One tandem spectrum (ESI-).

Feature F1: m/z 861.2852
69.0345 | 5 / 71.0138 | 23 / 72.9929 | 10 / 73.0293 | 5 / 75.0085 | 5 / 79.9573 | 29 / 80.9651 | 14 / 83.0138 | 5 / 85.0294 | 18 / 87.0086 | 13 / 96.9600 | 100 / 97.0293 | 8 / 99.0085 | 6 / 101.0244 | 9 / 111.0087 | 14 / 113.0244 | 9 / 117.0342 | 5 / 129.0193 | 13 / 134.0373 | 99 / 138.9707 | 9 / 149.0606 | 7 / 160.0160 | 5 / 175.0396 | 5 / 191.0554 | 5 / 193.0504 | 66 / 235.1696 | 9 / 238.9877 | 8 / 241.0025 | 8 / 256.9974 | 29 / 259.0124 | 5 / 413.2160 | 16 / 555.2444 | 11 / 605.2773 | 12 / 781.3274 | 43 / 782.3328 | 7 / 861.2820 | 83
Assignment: Small ions: 113.0244 C5H5O3-, 111.0087 C5H3O3-, 101.0244 C4H5O3-, 99.0085 C4H3O3-, 97.0293 C5H5O2-, 87.0086 C3H3O3-, 85.0294 C4H5O2-, 83.0138 C4H3O2-, 72.9929 C2HO3-, 71.0138 C3H3O2-, 69.0345 C4H5O-. Collision energy 27.5.

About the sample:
Species named by the depositors: Bassia scoparia
Instrument: Q Exactive
Project: Reference metabolome of Bassia scoparia, several tissues, redundant spectra removed
